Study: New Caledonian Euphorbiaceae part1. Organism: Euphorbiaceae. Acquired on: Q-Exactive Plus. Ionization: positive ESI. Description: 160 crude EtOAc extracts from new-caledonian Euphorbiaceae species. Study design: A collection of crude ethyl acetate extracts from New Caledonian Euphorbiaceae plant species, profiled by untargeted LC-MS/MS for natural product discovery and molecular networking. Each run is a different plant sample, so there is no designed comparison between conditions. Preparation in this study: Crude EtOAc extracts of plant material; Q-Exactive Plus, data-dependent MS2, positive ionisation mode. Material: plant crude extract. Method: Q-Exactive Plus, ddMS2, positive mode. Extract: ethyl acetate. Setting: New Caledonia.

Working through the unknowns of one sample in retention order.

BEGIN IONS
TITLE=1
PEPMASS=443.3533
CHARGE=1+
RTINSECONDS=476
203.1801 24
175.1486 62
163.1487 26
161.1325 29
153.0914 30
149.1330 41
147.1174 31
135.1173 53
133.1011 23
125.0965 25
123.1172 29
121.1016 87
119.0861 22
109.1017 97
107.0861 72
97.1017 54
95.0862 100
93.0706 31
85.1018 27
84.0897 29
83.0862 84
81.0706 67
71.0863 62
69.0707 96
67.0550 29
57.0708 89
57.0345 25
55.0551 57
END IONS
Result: Fragments with one fitting formula: 163.1487 C12H19+, 161.1325 C12H17+, 149.1330 C11H17+, 125.0965 C8H13O+, 119.0861 C9H11+, 109.1017 C8H13+, 107.0861 C8H11+, 97.1017 C7H13+, 95.0862 C7H11+, 93.0706 C7H9+, 85.1018 C6H13+, 83.0862 C6H11+, 81.0706 C6H9+, 71.0863 C5H11+, 69.0707 C5H9+, 67.0550 C5H7+, 57.0708 C4H9+, 57.0345 C3H5O+, 55.0551 C4H7+.

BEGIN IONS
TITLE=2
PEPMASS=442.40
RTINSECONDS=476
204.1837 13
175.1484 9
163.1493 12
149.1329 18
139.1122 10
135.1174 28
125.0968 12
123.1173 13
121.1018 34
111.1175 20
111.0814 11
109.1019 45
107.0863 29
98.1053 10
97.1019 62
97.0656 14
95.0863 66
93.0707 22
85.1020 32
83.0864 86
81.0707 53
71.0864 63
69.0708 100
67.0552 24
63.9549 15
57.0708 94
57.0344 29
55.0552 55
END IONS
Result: Tentatively the lipid MG 24:1 (C27H52O4, [M+H]+). What was isolated is the M+1 isotope of that ion. (p = 0.67)

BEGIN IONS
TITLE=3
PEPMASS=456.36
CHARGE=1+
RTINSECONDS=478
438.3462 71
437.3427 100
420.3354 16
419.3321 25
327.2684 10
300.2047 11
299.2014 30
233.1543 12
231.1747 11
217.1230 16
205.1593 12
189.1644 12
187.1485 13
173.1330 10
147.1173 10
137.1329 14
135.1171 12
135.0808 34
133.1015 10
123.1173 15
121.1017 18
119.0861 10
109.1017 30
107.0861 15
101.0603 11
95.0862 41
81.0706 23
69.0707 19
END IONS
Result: Fragments with one fitting formula: 173.1330 C13H17+, 137.1329 C10H17+, 135.0808 C9H11O+, 119.0861 C9H11+, 109.1017 C8H13+, 107.0861 C8H11+, 101.0603 C5H9O2+, 95.0862 C7H11+, 81.0706 C6H9+, 69.0707 C5H9+.

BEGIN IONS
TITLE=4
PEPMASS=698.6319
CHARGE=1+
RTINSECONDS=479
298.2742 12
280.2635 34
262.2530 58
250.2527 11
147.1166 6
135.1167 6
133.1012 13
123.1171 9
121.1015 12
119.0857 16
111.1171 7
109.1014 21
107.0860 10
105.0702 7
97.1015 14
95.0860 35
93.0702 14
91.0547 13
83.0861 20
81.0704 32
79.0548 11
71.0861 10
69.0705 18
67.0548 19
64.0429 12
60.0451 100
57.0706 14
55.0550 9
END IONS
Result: Fragments with one fitting formula: 119.0857 C9H11+, 111.1171 C8H15+, 109.1014 C8H13+, 107.0860 C8H11+, 105.0702 C8H9+, 97.1015 C7H13+, 95.0860 C7H11+, 93.0702 C7H9+, 91.0547 C7H7+, 83.0861 C6H11+, 81.0704 C6H9+, 79.0548 C6H7+, 71.0861 C5H11+, 69.0705 C5H9+, 67.0548 C5H7+, 60.0451 C2H6NO+, 57.0706 C4H9+, 55.0550 C4H7+.

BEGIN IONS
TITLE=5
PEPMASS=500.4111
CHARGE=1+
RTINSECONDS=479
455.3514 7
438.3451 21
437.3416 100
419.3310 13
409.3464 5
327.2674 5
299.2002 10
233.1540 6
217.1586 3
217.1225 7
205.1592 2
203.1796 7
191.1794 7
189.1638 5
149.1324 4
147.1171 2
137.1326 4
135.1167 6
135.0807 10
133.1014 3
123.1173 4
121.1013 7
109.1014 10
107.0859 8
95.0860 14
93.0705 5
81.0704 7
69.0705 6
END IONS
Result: Fragments with one fitting formula: 135.0807 C9H11O+, 109.1014 C8H13+, 107.0859 C8H11+, 95.0860 C7H11+, 81.0704 C6H9+, 69.0705 C5H9+.

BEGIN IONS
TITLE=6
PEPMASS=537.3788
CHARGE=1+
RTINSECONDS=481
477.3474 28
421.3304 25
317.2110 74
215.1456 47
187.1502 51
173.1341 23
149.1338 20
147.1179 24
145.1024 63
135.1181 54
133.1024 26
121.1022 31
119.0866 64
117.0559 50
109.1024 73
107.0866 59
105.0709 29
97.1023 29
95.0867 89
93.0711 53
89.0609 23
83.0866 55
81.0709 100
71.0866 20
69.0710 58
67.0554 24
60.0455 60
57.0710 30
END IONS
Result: Fragments with one fitting formula: 119.0866 C9H11+, 105.0709 C8H9+.

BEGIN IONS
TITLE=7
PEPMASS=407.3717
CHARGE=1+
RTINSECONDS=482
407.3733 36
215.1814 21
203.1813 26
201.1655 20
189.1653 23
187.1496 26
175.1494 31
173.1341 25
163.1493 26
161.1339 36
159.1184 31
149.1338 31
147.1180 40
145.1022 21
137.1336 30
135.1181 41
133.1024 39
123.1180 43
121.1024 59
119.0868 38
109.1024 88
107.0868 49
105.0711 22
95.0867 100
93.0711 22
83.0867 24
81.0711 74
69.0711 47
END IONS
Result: Fragments with one fitting formula: 145.1022 C11H13+, 137.1336 C10H17+.

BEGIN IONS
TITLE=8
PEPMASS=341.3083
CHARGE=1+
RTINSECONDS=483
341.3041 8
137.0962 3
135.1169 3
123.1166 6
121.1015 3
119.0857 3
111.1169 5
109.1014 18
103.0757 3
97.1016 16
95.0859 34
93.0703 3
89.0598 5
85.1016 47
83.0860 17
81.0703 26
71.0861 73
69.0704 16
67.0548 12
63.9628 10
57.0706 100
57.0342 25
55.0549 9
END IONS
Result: Fragments with one fitting formula: 109.1014 C8H13+, 97.1016 C7H13+, 95.0859 C7H11+, 89.0598 C4H9O2+, 85.1016 C6H13+, 83.0860 C6H11+, 81.0703 C6H9+, 71.0861 C5H11+, 69.0704 C5H9+, 67.0548 C5H7+, 57.0706 C4H9+, 57.0342 C3H5O+, 55.0549 C4H7+.

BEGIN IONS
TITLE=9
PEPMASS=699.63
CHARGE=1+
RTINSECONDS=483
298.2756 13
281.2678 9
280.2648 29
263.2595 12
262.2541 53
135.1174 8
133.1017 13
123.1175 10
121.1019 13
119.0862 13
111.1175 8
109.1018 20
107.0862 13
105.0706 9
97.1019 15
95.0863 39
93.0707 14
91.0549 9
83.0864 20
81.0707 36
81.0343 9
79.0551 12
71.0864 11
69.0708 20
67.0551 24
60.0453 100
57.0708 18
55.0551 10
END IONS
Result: Fragments with one fitting formula: 119.0862 C9H11+, 111.1175 C8H15+, 109.1018 C8H13+, 107.0862 C8H11+, 105.0706 C8H9+, 97.1019 C7H13+, 95.0863 C7H11+, 93.0707 C7H9+, 91.0549 C7H7+, 83.0864 C6H11+, 81.0707 C6H9+, 81.0343 C5H5O+, 79.0551 C6H7+, 71.0864 C5H11+, 69.0708 C5H9+, 67.0551 C5H7+, 60.0453 C2H6NO+, 57.0708 C4H9+, 55.0551 C4H7+.

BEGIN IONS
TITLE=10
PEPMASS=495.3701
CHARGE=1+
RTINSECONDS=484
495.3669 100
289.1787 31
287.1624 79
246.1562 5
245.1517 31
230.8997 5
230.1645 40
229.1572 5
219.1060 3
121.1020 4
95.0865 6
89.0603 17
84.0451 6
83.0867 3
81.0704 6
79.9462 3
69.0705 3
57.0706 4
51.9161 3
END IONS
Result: Fragments with one fitting formula: 95.0865 C7H11+, 89.0603 C4H9O2+, 84.0451 C4H6NO+, 81.0704 C6H9+. Possible markers: 89.0603 (polyethylene glycol unit).

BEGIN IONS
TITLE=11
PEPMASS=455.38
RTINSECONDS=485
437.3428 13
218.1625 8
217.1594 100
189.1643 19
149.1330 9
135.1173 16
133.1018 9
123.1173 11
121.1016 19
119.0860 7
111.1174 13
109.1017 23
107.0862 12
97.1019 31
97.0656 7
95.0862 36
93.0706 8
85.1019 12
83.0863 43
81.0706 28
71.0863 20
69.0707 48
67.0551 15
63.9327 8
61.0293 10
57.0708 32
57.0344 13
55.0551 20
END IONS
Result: Fragments with one fitting formula: 149.1330 C11H17+, 119.0860 C9H11+, 111.1174 C8H15+, 109.1017 C8H13+, 107.0862 C8H11+, 97.1019 C7H13+, 97.0656 C6H9O+, 95.0862 C7H11+, 93.0706 C7H9+, 85.1019 C6H13+, 83.0863 C6H11+, 81.0706 C6H9+, 71.0863 C5H11+, 69.0707 C5H9+, 67.0551 C5H7+, 61.0293 C2H5O2+, 57.0708 C4H9+, 57.0344 C3H5O+, 55.0551 C4H7+.

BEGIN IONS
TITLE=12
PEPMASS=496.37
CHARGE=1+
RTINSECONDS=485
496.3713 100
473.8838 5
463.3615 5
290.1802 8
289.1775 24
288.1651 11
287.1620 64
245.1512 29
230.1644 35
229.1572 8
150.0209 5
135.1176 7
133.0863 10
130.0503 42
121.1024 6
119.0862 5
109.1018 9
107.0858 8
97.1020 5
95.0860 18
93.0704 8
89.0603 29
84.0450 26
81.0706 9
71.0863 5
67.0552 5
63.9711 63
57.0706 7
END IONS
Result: Fragments with one fitting formula: 130.0503 C5H8NO3+, 119.0862 C9H11+, 109.1018 C8H13+, 107.0858 C8H11+, 97.1020 C7H13+, 95.0860 C7H11+, 93.0704 C7H9+, 89.0603 C4H9O2+, 84.0450 C4H6NO+, 81.0706 C6H9+, 71.0863 C5H11+, 67.0552 C5H7+, 57.0706 C4H9+. Possible markers: 89.0603 (polyethylene glycol unit), 84.0450 (glutamate or glutamine fragment).

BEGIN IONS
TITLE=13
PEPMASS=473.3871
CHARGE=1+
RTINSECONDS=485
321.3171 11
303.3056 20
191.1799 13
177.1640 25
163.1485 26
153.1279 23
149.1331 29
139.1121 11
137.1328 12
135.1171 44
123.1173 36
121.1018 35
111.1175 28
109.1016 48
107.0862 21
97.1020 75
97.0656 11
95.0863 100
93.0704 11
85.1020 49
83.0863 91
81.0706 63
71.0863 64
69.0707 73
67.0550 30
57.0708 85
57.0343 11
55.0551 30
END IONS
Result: Fragments with one fitting formula: 163.1485 C12H19+, 153.1279 C10H17O+, 149.1331 C11H17+, 139.1121 C9H15O+, 137.1328 C10H17+, 111.1175 C8H15+, 109.1016 C8H13+, 107.0862 C8H11+, 97.1020 C7H13+, 97.0656 C6H9O+, 95.0863 C7H11+, 93.0704 C7H9+, 85.1020 C6H13+, 83.0863 C6H11+, 81.0706 C6H9+, 71.0863 C5H11+, 69.0707 C5H9+, 67.0550 C5H7+, 57.0708 C4H9+, 57.0343 C3H5O+, 55.0551 C4H7+.

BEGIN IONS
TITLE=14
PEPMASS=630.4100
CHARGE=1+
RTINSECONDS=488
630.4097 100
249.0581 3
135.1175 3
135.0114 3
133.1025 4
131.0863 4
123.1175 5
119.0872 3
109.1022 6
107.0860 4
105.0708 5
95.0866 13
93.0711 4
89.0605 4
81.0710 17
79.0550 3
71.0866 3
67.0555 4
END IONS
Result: Fragments with one fitting formula: 131.0863 C10H11+, 109.1022 C8H13+, 107.0860 C8H11+, 105.0708 C8H9+, 95.0866 C7H11+, 89.0605 C4H9O2+, 79.0550 C6H7+. Possible markers: 89.0605 (polyethylene glycol unit).

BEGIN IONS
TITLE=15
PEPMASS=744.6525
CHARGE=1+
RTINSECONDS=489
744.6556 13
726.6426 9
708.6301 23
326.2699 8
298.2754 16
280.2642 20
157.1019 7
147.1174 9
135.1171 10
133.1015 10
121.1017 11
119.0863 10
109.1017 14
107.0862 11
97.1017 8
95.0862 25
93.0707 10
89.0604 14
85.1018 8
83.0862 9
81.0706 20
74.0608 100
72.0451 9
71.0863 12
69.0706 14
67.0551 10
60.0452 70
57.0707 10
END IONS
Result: Fragments with one fitting formula: 157.1019 C12H13+, 119.0863 C9H11+, 109.1017 C8H13+, 107.0862 C8H11+, 97.1017 C7H13+, 95.0862 C7H11+, 93.0707 C7H9+, 89.0604 C4H9O2+, 85.1018 C6H13+, 83.0862 C6H11+, 81.0706 C6H9+, 74.0608 C3H8NO+, 72.0451 C3H6NO+, 71.0863 C5H11+, 69.0706 C5H9+, 67.0551 C5H7+, 60.0452 C2H6NO+, 57.0707 C4H9+.

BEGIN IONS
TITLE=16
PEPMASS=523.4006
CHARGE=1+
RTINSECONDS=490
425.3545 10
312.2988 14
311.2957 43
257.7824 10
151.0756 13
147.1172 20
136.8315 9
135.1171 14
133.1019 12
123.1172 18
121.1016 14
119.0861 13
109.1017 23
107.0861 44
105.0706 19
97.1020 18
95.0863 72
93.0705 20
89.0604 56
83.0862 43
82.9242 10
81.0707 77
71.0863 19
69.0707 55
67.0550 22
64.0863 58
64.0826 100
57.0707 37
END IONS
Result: Fragments with one fitting formula: 119.0861 C9H11+, 109.1017 C8H13+, 107.0861 C8H11+, 105.0706 C8H9+, 97.1020 C7H13+, 95.0863 C7H11+, 93.0705 C7H9+, 89.0604 C4H9O2+, 83.0862 C6H11+, 81.0707 C6H9+, 71.0863 C5H11+, 69.0707 C5H9+, 67.0550 C5H7+, 57.0707 C4H9+. Possible markers: 89.0604 (polyethylene glycol unit).

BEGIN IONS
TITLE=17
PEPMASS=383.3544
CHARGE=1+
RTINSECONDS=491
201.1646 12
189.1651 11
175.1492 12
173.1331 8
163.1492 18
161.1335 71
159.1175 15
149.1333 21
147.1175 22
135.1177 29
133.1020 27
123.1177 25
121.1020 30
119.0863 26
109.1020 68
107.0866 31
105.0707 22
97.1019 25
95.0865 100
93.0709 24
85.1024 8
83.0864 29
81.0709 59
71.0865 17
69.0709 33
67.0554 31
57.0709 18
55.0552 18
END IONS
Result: Fragments with one fitting formula: 173.1331 C13H17+, 163.1492 C12H19+, 161.1335 C12H17+, 159.1175 C12H15+, 149.1333 C11H17+, 119.0863 C9H11+, 109.1020 C8H13+, 105.0707 C8H9+, 97.1019 C7H13+, 95.0865 C7H11+, 83.0864 C6H11+, 81.0709 C6H9+, 71.0865 C5H11+, 55.0552 C4H7+.

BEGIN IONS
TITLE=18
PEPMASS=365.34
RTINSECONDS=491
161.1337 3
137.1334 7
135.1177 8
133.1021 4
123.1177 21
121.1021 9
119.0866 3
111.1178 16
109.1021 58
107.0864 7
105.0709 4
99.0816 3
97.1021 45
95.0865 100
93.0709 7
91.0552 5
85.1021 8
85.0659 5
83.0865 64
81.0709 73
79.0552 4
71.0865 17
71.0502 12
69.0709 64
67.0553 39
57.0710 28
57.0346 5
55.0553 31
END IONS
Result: Fragments with one fitting formula: 137.1334 C10H17+, 111.1178 C8H15+, 109.1021 C8H13+, 107.0864 C8H11+, 97.1021 C7H13+, 95.0865 C7H11+, 93.0709 C7H9+, 85.1021 C6H13+, 83.0865 C6H11+, 81.0709 C6H9+, 71.0865 C5H11+, 71.0502 C4H7O+.

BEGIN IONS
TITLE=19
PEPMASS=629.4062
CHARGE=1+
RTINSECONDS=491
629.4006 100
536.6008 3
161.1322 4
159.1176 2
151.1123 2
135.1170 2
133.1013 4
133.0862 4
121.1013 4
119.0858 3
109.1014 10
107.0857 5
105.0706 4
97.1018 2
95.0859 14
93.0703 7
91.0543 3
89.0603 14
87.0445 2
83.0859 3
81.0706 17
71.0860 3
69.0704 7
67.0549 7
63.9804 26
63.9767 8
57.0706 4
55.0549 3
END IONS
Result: Fragments with one fitting formula: 161.1322 C12H17+, 159.1176 C12H15+, 151.1123 C10H15O+, 119.0858 C9H11+, 109.1014 C8H13+, 107.0857 C8H11+, 105.0706 C8H9+, 97.1018 C7H13+, 95.0859 C7H11+, 93.0703 C7H9+, 91.0543 C7H7+, 89.0603 C4H9O2+, 87.0445 C4H7O2+, 83.0859 C6H11+, 81.0706 C6H9+, 71.0860 C5H11+, 69.0704 C5H9+, 67.0549 C5H7+, 57.0706 C4H9+, 55.0549 C4H7+. Possible markers: 89.0603 (polyethylene glycol unit).
